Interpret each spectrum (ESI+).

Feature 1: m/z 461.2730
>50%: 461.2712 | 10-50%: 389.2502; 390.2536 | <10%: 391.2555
Ion C21H42NaO9+, likely [M+Na]+ of C21H42O9; structure open. RT 6.5 min.
Structure candidates for C21H42O9 [M+Na]+, most likely first: CC(O)COC(C)COC(C)COC(C)COC(C)COC(C)COCCC(=O)O: 0.24; CC(O)COC(C)COC(C)COC(C)COC(C)COC(C)COC(C)C(=O)O (in silico): 0.11; none of these: 0.65
Assigned peaks: 389.2502: C18H38NaO7+ loss of C3H4O2; 461.2712: precursor

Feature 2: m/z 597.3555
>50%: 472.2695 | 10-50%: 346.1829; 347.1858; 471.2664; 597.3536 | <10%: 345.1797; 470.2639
Ion C33H47N4O6+, likely [M+H]+ of C33H46N4O6; structure open. What was isolated is the M+2 isotope of that ion. RT 6.5 min.

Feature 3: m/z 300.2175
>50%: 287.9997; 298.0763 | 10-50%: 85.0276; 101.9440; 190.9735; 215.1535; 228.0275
The ion is C16H30NO4+. A better scan would help confirm this. RT 6.5 min.

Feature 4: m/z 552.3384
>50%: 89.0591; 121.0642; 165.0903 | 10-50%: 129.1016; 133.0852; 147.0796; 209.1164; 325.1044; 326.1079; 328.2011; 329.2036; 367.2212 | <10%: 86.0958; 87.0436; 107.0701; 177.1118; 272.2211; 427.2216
Likely OCCOCCOCCOCCOCCOCCOCCOCCOCCOCCOc1ccccc1 (C26H46O11, [M+NH4]+). Class: Phenol ethers. RT 6.3 min.
Structure candidates for C26H46O11 [M+NH4]+, most likely first: OCCOCCOCCOCCOCCOCCOCCOCCOCCOCCOc1ccccc1: 0.70; none of these: 0.30
Assigned peaks: 87.0436: C4H7O2+; 89.0591: C4H9O2+ (piece *CCOCCO); 107.0701: C4H11O3+ (piece *OCCOCCO); 121.0642: C8H9O+ (piece *CCOc1ccccc1); 133.0852: C6H13O3+ (piece *CCOCCOCCO); 147.0796: C10H11O+; 165.0903: C10H13O2+ (piece *CCOCCOc1ccccc1); 177.1118: C8H17O4+ (piece *CCOCCOCCOCCO); 209.1164: C12H17O3+ (piece *CCOCCOCCOc1ccccc1); 272.2211: C15H30NO3+; 326.1079: C11H20NO10+

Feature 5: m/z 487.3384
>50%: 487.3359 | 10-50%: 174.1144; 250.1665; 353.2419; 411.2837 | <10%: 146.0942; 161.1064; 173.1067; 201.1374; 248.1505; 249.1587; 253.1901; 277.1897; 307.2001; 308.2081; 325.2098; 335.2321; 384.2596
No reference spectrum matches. No confident formula. Small ions: 173.1067 C11H13N2+, 161.1064 C10H13N2+. RT 6.3 min.

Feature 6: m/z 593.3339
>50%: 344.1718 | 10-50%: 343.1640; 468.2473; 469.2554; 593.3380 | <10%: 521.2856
Ion C33H45N4O6+, likely [M+H]+ of C33H44N4O6; structure open. Class: Tetrapyrroles and derivatives. RT 6.4 min.
Structure candidates for C33H44N4O6 [M+H]+, most likely first: CCC1=C(C)C(Cc2[nH]c(C=C3N=C(CC4NC(=O)C(C)C4CC)C(C)=C3CCC(=O)O)c(CCC(=O)O)c2C)NC1=O (in silico): 0.16; none of these: 0.84
Assigned peaks: 343.1640: C19H23N2O4+; 344.1718: C19H24N2O4+•; 468.2473: C26H34N3O5+; 593.3380: precursor

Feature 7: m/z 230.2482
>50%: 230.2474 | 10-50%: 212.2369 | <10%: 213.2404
Ion C14H32NO+, likely [M+H]+ of C14H31NO; structure open. RT 6.5 min.
Assigned peaks: 212.2369: C14H30N+ loss of H2O; 230.2474: precursor

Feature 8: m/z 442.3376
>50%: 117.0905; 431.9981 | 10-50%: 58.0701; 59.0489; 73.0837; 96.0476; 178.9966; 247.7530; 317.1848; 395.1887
[M+NH4]+ of C21H44O8; a weak lead is PPG (7), CC(O)COC(C)COC(C)COC(C)COC(C)COC(C)COC(C)CO or something close to it. RT 6.4 min.

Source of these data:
Source given for the study: environmental samples
Instrument: LTQ Orbitrap Elite
Material: seawater or river water
Site: Tijuana River
Setting: river water (Tijuana River)
Method: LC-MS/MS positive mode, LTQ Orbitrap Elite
Latitude and longitude as deposited: 32.55 N, 117.08 W
Extract: PPL solid-phase extraction
Dataset: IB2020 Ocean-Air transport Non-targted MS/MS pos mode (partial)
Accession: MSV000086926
